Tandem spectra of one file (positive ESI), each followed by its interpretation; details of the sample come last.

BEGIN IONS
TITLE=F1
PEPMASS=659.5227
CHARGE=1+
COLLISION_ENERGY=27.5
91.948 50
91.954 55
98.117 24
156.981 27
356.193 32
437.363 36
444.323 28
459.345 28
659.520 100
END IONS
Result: The ion is C39H72NaO6+. A better scan would help confirm this. Eluted at 15.1 min.

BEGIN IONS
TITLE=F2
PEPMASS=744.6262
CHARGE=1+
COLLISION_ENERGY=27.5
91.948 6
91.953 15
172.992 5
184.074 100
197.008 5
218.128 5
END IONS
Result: Tentatively the lipid PC O-35:0 (C43H88NO7P, [M+H-H2O]+). Eluted at 15.0 min.
Peak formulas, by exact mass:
- 184.074 C5H15NO4P+

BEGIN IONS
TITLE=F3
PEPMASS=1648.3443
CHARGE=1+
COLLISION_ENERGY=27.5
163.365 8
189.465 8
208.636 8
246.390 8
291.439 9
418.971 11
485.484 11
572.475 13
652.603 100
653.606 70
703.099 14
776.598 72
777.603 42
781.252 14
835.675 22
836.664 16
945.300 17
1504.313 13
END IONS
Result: Tentative composition C94H186N4NaO12P2+. This ion alone may not settle the call. Some main peaks are unassigned, so the spectrum may be mixed. Eluted at 15.0 min.

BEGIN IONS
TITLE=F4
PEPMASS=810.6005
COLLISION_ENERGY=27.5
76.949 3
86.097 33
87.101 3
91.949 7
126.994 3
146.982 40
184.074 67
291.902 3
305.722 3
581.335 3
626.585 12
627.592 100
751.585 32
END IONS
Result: Likely formula C46H84NO8P ([M+H]+, ion C46H85NO8P+). Likely class: Glycerophospholipids. The spectrum may be mixed. Eluted at 15.1 min.
Peak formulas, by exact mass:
- 751.585 C44H82NO6P+•
- 627.592 C39H79O5+
- 184.074 C5H15NO4P+
- 86.097 C5H12N+

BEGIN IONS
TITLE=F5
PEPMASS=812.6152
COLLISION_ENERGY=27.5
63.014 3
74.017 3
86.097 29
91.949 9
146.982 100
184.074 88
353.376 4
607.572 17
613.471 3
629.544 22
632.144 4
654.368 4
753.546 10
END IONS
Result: Mass differences fit C3H9N to 753.546. Formula: undetermined. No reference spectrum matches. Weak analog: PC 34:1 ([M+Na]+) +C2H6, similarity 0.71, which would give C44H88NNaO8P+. Eluted at 15.1 min.

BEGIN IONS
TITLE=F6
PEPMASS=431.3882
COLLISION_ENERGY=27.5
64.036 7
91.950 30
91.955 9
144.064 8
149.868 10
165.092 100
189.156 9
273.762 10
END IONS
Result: Tentative composition C29H51O2+. Eluted at 15.1 min.
Peak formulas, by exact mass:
- 165.092 C10H13O2+

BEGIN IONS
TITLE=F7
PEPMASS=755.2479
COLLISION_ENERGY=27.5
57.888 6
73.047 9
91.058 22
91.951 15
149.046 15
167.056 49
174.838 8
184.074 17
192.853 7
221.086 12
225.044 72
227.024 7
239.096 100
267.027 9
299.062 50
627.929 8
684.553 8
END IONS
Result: Likely siloxane background ion. Eluted at 15.1 min.

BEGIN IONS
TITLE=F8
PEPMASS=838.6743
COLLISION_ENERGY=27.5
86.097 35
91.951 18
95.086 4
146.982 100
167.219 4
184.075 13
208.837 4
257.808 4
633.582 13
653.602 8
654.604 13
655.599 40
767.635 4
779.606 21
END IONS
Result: Tentative composition C46H94N3NaO6P+. This ion alone may not settle the call. The spectrum may be mixed. Eluted at 15.0 min.
Peak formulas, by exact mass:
- 779.606 C43H85N2NaO6P+
- 146.982 C2H5NaO4P+
- 95.086 C7H11+
- 86.097 C5H12N+

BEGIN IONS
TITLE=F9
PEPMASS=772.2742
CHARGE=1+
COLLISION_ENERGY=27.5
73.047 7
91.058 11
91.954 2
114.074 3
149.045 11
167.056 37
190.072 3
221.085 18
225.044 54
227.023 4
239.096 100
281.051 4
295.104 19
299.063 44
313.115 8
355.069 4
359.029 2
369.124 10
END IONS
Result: Likely siloxane background ion. Eluted at 15.1 min.

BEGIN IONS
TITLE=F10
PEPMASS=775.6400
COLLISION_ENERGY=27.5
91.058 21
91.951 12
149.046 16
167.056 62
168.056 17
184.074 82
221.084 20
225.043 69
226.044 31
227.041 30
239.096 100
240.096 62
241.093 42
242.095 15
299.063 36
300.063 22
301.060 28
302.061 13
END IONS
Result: The ion is C44H89NO7P+. What was isolated is the M+1 isotope of that ion. The spectrum may be mixed. Eluted at 15.0 min.

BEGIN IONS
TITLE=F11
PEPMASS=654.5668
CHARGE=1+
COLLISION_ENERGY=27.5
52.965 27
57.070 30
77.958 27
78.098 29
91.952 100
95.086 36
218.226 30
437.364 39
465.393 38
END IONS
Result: Tentative composition C39H76NO6+. Some main peaks are unassigned, so the spectrum may be mixed. Eluted at 15.1 min.

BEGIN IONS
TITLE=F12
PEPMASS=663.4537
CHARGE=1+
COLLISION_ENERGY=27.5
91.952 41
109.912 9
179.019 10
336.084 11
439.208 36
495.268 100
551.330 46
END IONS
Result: Likely Tris(2,4-di-tert-butylphenyl)phosphate, CC(C)(C)c1ccc(OP(=O)(Oc2ccc(C(C)(C)C)cc2C(C)(C)C)Oc2ccc(C(C)(C)C)cc2C(C)(C)C)c(C(C)(C)C)c1 or a close isomer (C42H63O4P, [M+H]+). Eluted at 15.1 min.
Peak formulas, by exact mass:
- 551.330 C34H48O4P+
- 495.268 C30H40O4P+
- 439.208 C26H32O4P+
Possible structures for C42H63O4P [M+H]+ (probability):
- Tris(2,4-di-tert-butylphenyl)phosphate, CC(C)(C)c1ccc(OP(=O)(Oc2ccc(C(C)(C)C)cc2C(C)(C)C)Oc2ccc(C(C)(C)C)cc2C(C)(C)C)c(C(C)(C)C)c1: 0.38
- tris(3,5-ditert-butylphenyl) phosphate, CC(C)(C)c1cc(OP(=O)(Oc2cc(C(C)(C)C)cc(C(C)(C)C)c2)Oc2cc(C(C)(C)C)cc(C(C)(C)C)c2)cc(C(C)(C)C)c1: 0.04
- other: 0.58

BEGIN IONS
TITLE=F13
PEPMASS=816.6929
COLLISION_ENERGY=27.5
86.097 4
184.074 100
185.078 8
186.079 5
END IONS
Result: Tentative composition C46H95N3O6P+. This ion alone may not settle the call. The spectrum may be mixed. Eluted at 15.0 min.
Peak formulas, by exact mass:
- 184.074 C5H15NO4P+

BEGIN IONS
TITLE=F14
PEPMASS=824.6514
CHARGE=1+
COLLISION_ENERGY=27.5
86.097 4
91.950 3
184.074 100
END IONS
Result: Likely formula C48H90NO7P ([M+H]+, ion C48H91NO7P+). Likely class: Glycerophospholipids. Eluted at 15.0 min.
Peak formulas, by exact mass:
- 184.074 C5H15NO4P+
- 86.097 C5H12N+

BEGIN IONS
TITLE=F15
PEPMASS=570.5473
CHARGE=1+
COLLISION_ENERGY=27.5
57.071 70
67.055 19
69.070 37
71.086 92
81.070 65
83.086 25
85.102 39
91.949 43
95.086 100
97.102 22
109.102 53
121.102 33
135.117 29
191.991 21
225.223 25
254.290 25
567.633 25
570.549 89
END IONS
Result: Candidate ion formulas, none certain: C35H72NO4+ 0.50. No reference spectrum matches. Eluted at 15.1 min.

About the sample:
MS platform: Thermo Q Exactive Orbitrap
Run type: pooled QC
Sample: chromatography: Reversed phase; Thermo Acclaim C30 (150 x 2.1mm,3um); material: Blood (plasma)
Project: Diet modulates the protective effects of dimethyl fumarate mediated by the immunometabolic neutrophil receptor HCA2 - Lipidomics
